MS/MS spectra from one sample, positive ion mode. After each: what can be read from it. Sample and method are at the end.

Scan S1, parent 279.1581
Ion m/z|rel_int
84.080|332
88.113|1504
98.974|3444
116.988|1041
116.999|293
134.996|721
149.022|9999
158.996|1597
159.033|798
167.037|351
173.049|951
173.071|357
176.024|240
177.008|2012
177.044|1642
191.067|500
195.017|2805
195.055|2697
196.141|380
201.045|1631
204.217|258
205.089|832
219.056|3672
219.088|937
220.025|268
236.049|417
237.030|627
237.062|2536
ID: C16H23O4+; most likely C16H22O4 as [M+H]+. No structure assigned. Some main peaks are unassigned, so the spectrum may be mixed. It comes off at 326 s.

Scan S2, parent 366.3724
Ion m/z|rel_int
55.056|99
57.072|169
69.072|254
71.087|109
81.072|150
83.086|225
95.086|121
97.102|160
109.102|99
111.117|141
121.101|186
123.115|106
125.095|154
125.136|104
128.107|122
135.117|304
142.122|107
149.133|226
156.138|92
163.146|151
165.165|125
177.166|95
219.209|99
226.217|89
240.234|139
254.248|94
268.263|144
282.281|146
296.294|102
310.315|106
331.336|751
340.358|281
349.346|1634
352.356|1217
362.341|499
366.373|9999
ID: Tentatively the lipid FA 24:1 amide (C24H47NO, [M+H]+). Confidence 0.61. It comes off at 326 s.
Peak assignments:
  71.087 = C5H11+
  83.086 = C6H11+
  95.086 = C7H11+
  109.102 = C8H13+
  111.117 = C8H15+
  121.101 = C9H13+
  128.107 = C7H14NO+
  135.117 = C10H15+
  142.122 = C8H16NO+
  149.133 = C11H17+
  156.138 = C9H18NO+
  165.165 = C12H21+
  226.217 = C14H28NO+
  240.234 = C15H30NO+
  254.248 = C16H32NO+
  268.263 = C17H34NO+ loss of C7H14
  282.281 = C18H36NO+ loss of C6H12
  296.294 = C19H38NO+ loss of C5H10
  331.336 = C24H43+ loss of H2O + NH3
  340.358 = C22H46NO+ loss of C2H2
  349.346 = C24H45O+ loss of NH3
  352.356 = C23H46NO+ loss of CH2
  366.373 = C24H48NO+ (precursor)

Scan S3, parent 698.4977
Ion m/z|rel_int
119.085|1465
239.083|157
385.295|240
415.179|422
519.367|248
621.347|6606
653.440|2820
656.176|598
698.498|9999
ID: Mass differences fit C2H7N to 653.440. By mass alone: 119.085 C9H11+. It comes off at 327 s.

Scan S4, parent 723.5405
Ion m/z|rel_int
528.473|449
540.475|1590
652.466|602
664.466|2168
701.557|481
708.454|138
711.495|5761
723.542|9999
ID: The ion is C39H77N2NaO6P+. It comes off at 327 s.

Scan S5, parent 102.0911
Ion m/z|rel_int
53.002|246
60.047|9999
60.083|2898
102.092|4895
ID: Ion formula probably C5H12NO+. It comes off at 328 s.

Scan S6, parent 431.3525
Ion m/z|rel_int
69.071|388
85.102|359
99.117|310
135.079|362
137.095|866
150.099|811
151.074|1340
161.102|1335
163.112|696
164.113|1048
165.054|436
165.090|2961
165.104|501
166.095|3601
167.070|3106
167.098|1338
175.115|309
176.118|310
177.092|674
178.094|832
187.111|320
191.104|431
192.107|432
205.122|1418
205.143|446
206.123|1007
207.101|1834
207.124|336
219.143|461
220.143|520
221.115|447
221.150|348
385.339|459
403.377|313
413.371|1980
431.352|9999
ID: By mass alone: 163.112 C11H15O+, 99.117 C7H15+, 85.102 C6H13+. It comes off at 331 s.

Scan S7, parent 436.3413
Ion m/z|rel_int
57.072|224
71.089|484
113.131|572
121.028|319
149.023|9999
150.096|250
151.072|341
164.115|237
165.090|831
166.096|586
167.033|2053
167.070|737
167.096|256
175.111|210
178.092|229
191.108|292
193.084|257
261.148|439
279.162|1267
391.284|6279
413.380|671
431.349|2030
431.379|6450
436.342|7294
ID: C26H46NO4+; most likely C26H42O4 as [M+NH4]+. No structure assigned. A better scan would help confirm this. Confidence 0.88. It comes off at 331 s.
Peak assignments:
  149.023 = C8H5O3+
  167.070 = C9H11O3+
  391.284 = C24H39O4+ loss of C2H7N
  436.342 = C26H46NO4+ (precursor)

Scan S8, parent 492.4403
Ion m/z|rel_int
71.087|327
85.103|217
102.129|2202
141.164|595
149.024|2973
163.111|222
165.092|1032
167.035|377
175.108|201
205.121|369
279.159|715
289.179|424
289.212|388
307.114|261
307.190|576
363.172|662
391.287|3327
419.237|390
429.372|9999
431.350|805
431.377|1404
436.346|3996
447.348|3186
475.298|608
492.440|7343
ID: Ion formula probably C31H58NO3+. May be an in-source fragment. It comes off at 331 s.

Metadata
Organism: Mus musculus
Treatment: maternal Mediterranean diet plus BPA
Material: plasma
Time: 10 months
Study: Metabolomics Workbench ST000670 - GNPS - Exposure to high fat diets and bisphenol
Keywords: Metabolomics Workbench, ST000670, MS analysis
